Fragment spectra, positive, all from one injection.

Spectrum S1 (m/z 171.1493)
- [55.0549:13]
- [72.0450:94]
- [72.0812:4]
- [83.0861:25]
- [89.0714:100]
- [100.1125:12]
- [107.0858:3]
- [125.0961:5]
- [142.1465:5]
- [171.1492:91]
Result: Ion C9H19N2O+, likely [M+H]+ of C9H18N2O; structure open. Estimated probability 0.89. Elutes at 94 s.
Structure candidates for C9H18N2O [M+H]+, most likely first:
- 3-Cyclohexyl-1,1-dimethylurea, CN(C)C(=O)NC1CCCCC1 0.28
- something else 0.72

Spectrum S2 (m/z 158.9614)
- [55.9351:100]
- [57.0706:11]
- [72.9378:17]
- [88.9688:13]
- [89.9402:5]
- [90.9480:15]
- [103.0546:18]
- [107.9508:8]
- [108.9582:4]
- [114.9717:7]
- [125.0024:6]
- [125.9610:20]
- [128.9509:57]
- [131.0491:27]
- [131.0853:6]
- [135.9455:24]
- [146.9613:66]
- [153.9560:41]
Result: Reads as inorganic or metal-containing ion. Estimated probability 0.80. Elutes at 95 s.

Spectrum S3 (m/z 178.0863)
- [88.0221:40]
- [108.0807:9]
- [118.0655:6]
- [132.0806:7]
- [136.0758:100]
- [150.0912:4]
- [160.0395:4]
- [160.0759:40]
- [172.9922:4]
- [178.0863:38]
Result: Precursor loses H2O to 160.0759, C2H2O to 136.0758. Ion C10H12NO2+, likely [M+H]+ of C10H11NO2; structure open. Estimated probability 0.85. Elutes at 95 s.

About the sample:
The study covers: Botrytis cinerea, Bacillus subtilis
Instrument: Q Exactive HF
Sample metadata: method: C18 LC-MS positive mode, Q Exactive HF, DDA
Study: Botrytis-Bacillus - Interaction
Repository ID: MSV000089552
